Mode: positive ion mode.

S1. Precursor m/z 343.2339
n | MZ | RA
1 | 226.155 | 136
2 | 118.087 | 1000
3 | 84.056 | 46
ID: Tentative composition C16H31N4O4+.
Fragment ions: m/z 84.056 C3H6N3+; m/z 118.087 C5H12NO2+; m/z 226.155 C11H20N3O2+

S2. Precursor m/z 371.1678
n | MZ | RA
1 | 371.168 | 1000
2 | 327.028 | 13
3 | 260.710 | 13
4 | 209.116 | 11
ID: Composition C16H28NaO8+; not identified further. This scan alone may not settle the call.

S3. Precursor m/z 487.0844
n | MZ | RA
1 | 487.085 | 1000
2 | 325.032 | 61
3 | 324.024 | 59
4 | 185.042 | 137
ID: [M+Na]+ of C21H20O12; a weak lead is Hyperoside, O=c1c(OC2OC(CO)C(O)C(O)C2O)c(-c2ccc(O)c(O)c2)oc2cc(O)cc(O)c12 or something close to it. Likely class: Flavonoids.
Ranked candidates for C21H20O12 [M+Na]+: Hyperoside, O=c1c(OC2OC(CO)C(O)C(O)C2O)c(-c2ccc(O)c(O)c2)oc2cc(O)cc(O)c12: 65%; Isoquercitroside, O=c1c(OC2OC(C(O)CO)C(O)C2O)c(-c2ccc(O)c(O)c2)oc2cc(O)cc(O)c12: 8%; other: 27%
Fragment ions: m/z 185.042 C6H10NaO5+; m/z 324.024 C15H9NaO7+•; m/z 487.085 precursor

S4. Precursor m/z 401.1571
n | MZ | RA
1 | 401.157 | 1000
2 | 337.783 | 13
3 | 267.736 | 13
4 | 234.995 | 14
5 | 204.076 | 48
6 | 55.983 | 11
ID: Tentative composition C20H26NaO7+.

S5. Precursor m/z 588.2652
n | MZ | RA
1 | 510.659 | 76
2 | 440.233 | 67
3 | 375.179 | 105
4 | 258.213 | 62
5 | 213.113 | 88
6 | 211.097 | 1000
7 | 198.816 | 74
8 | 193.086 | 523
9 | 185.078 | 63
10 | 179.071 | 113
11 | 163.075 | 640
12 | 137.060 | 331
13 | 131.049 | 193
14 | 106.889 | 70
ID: [M+NH4]+ of C27H38O13; a weak lead is COc1cc(C(O)C(CO)Oc2c(OC)cc(CCCO)cc2OC)ccc1OC1OC(CO)C(O)C(O)C1O or something close to it. Likely class: Lignan glycosides.
Fragment ions: m/z 131.049 C9H7O+; m/z 137.060 C8H9O2+; m/z 163.075 C10H11O2+; m/z 179.071 C10H11O3+; m/z 193.086 C11H13O3+; m/z 211.097 C11H15O4+; m/z 213.113 C11H17O4+

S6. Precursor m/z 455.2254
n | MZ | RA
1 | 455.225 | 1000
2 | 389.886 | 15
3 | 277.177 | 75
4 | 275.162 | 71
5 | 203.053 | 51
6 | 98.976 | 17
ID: Ion C21H36NaO9+, likely [M+Na]+ of C21H36O9; structure open.
Fragment ions: m/z 203.053 C6H12NaO6+; m/z 275.162 C15H24NaO3+; m/z 455.225 precursor

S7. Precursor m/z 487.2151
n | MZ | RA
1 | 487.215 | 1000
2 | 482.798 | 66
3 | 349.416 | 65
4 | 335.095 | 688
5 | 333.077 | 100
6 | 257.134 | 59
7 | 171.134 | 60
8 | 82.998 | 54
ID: Tentative composition C21H36NaO11+.

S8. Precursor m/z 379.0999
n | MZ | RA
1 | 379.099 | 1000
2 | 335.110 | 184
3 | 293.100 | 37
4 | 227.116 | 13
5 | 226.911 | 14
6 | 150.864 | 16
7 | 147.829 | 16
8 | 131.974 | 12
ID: Tentative composition C16H20NaO9+.
Fragment ions: m/z 293.100 C13H18NaO6+ (C3H2O3 lost); m/z 335.110 C15H20NaO7+ (CO2 lost); m/z 379.099 precursor
